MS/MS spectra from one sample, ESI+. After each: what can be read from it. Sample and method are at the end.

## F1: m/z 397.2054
high (>40%):
86.0966 [C5H12N+] / 397.2072 [precursor]
mid (10-40%):
70.0655 [C4H8N+] / 72.0812 [C4H10N+] / 84.0809 [C5H10N+] / 110.0712 [C5H8N3+] / 120.0807 [C8H10N+] / 129.1024 / 136.0756 [C8H10NO+] / 298.1375 [C11H21N3NaO5+ (C5H9NO lost)]
Call: Best ion formula, uncertain: C16H30N4NaO6+. (p = 0.71). Eluted at 1.2 min.

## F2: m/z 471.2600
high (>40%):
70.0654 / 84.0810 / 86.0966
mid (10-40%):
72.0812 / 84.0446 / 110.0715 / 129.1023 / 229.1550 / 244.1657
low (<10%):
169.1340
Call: By mass alone: 169.1340 C9H17N2O+, 110.0715 C5H8N3+, 86.0966 C5H12N+, 84.0810 C5H10N+, 84.0446 C4H6NO+, 72.0812 C4H10N+, 70.0654 C4H8N+. Often a marker: 110.0715 (histidine immonium), 86.0966 (leucine or isoleucine immonium), 84.0810 (lysine or pipecolate immonium); isomers are possible. Ranked ion formulas (unconfirmed): C25H35N4O5+ (94% of fragment height). Eluted at 1.2 min.

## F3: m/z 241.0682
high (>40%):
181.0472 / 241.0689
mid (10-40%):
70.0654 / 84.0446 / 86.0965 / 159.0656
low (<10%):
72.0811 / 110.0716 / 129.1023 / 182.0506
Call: Neutral losses: C2H4O2 to 181.0472. By mass alone: 159.0656 C7H11O4+, 110.0716 C5H8N3+, 84.0446 C4H6NO+, 70.0654 C4H8N+. Often a marker: 84.0446 (glutamate or glutamine fragment), 70.0654 (proline immonium); isomers are possible. Eluted at 1.2 min.

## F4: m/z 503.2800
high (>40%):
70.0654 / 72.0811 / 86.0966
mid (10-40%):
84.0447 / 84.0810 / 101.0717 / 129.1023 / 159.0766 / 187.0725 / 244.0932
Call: By mass alone: 159.0766 C6H11N2O3+, 86.0966 C5H12N+, 84.0810 C5H10N+, 84.0447 C4H6NO+, 72.0811 C4H10N+, 70.0654 C4H8N+. Often a marker: 86.0966 (leucine or isoleucine immonium), 84.0810 (lysine or pipecolate immonium), 84.0447 (glutamate or glutamine fragment); isomers are possible. Eluted at 1.2 min.

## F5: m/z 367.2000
high (>40%):
120.0809 [C8H10N+] / 367.1953
mid (10-40%):
70.0655 [C4H8N+] / 72.0811 [C4H10N+] / 84.0811 [C5H10N+] / 86.0965 [C5H12N+] / 110.0711 / 129.1021 / 156.0765 / 268.1270
Call: Best ion formula, uncertain: C22H27N2O3+. May be an in-source fragment. (p = 0.58). Eluted at 1.3 min.

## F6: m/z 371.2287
high (>40%):
70.0655 [C4H8N+] / 72.0810 [C4H10N+] / 84.0811 [C5H10N+] / 86.0966 [C5H12N+] / 110.0714 [C5H8N3+] / 129.1022
mid (10-40%):
84.0447 [C4H6NO+] / 130.0496 [C5H8NO3+] / 143.1177 [C7H15N2O+] / 201.1236 [C9H17N2O3+ (C8H14N2O2 lost)]
Call: Ion C17H31N4O5+, likely [M+H]+ of C17H30N4O5; structure open. A better scan would help confirm this. (p = 0.89). Eluted at 1.3 min.

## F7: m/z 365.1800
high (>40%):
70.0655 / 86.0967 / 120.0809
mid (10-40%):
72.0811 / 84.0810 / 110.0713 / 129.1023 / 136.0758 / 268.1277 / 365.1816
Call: By mass alone: 136.0758 C8H10NO+, 120.0809 C8H10N+, 110.0713 C5H8N3+, 86.0967 C5H12N+, 84.0810 C5H10N+, 72.0811 C4H10N+, 70.0655 C4H8N+. Often a marker: 136.0758 (tyrosine immonium), 120.0809 (phenylalanine immonium), 110.0713 (histidine immonium); isomers are possible. Eluted at 1.3 min.

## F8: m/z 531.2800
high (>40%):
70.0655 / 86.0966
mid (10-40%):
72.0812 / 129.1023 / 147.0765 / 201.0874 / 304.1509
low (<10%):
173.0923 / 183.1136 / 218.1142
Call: By mass alone: 173.0923 C7H13N2O3+, 147.0765 C5H11N2O3+, 86.0966 C5H12N+, 72.0812 C4H10N+, 70.0655 C4H8N+. Often a marker: 86.0966 (leucine or isoleucine immonium), 70.0655 (proline immonium); isomers are possible. Eluted at 1.3 min.

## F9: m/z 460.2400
high (>40%):
72.0811 [C4H10N+] / 86.0965 [C5H12N+]
mid (10-40%):
70.0655 [C4H8N+] / 84.0445 [C4H6NO+] / 102.0551 [C4H8NO2+] / 129.0660 [C5H9N2O2+] / 129.1023 / 130.0499 [C5H8NO3+] / 173.1289 [C8H17N2O2+] / 199.1806 [C11H23N2O+]
Call: Ion C19H34N5O8+, likely [M+H]+ of C19H33N5O8; structure open. (p = 0.85). Eluted at 1.3 min.

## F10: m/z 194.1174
high (>40%):
135.0441 [C8H7O2+ (C3H9N lost)] / 194.1176 [precursor]
mid (10-40%):
58.0656 [C3H8N+ (C8H8O2 lost)]
low (<10%):
74.0909 / 84.0808 / 107.0493 / 136.0475 / 170.9138 / 177.0547 / 188.9242
Call: [M]+ of C11H16NO2; best candidate, uncertain: (4-carboxyphenyl)methyl-trimethylazanium, C[N+](C)(C)Cc1ccc(C(=O)O)cc1. (p = 0.57). Eluted at 1.3 min.
Ranked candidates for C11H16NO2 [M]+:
(4-carboxyphenyl)methyl-trimethylazanium, C[N+](C)(C)Cc1ccc(C(=O)O)cc1 (57%)
(3-carboxyphenyl)methyl-trimethylazanium, C[N+](C)(C)Cc1cccc(C(=O)O)c1 (6%)
not listed (37%)

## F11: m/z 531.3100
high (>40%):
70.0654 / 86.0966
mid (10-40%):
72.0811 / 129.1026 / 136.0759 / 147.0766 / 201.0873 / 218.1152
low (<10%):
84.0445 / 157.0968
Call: Ranked ion formulas (unconfirmed): C26H47N2O7S+ (93% of fragment height). Assuming C26H47N2O7S+: fragments: 201.0873 C8H13N2O4+, 157.0968 C7H13N2O2+, 147.0766 C5H11N2O3+, 136.0759 C8H10NO+, 86.0966 C5H12N+, 84.0445 C4H6NO+, 72.0811 C4H10N+, 70.0654 C4H8N+. Eluted at 1.3 min.

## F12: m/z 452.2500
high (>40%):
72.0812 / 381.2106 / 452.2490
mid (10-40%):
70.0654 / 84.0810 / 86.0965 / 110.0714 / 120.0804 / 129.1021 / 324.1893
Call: By mass alone: 120.0804 C8H10N+, 110.0714 C5H8N3+, 86.0965 C5H12N+, 84.0810 C5H10N+, 72.0812 C4H10N+, 70.0654 C4H8N+. Often a marker: 120.0804 (phenylalanine immonium), 110.0714 (histidine immonium), 86.0965 (leucine or isoleucine immonium); isomers are possible. Eluted at 1.3 min.

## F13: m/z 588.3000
high (>40%):
70.0654 [C4H8N+] / 86.0966 [C5H12N+] / 173.0921 [C7H13N2O3+]
mid (10-40%):
72.0810 [C4H10N+] / 84.0812 [C5H10N+] / 129.0657 [C5H9N2O2+] / 129.1028
low (<10%):
171.0763 [C7H11N2O3+] / 398.2023 [C17H28N5O6+ (C12H14O2 lost)] / 416.2149 [C17H30N5O7+ (C12H12O lost)]
Call: Best ion formula, uncertain: C29H42N5O8+. This spectrum alone may not be enough to confirm it. (p = 0.53). Eluted at 1.3 min.
Ranked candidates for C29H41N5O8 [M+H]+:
CC(C)C(NC(=O)C1CCCN1)C(=O)NC(CCC(=O)O)C(=O)N1CCCC1C(=O)NC(Cc1ccccc1)C(=O)O (18%)
CC(C)C(N)C(=O)N1CCCC1C(=O)NC(CCC(=O)O)C(=O)N1CCCC1C(=O)NC(Cc1ccccc1)C(=O)O (in silico) (3%)
not listed (79%)

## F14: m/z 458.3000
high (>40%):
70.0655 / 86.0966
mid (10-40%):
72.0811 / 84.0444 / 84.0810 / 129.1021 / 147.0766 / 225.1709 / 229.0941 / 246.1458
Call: By mass alone: 147.0766 C5H11N2O3+, 86.0966 C5H12N+, 84.0810 C5H10N+, 84.0444 C4H6NO+, 72.0811 C4H10N+, 70.0655 C4H8N+. Often a marker: 86.0966 (leucine or isoleucine immonium), 84.0810 (lysine or pipecolate immonium), 84.0444 (glutamate or glutamine fragment); isomers are possible. Eluted at 1.3 min.

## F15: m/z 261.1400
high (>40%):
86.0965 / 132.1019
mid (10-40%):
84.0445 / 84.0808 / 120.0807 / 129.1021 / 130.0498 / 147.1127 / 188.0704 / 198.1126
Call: By mass alone: 147.1127 C6H15N2O2+, 120.0807 C8H10N+, 86.0965 C5H12N+, 84.0445 C4H6NO+. Often a marker: 86.0965 (leucine or isoleucine immonium), 84.0445 (glutamate or glutamine fragment); isomers are possible. Eluted at 1.4 min.

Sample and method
Sample origin: Mus musculus
MS platform: Q Exactive
This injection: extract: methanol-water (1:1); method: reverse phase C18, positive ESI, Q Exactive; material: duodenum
Project: ABX 3D Mouse Plates 1-16
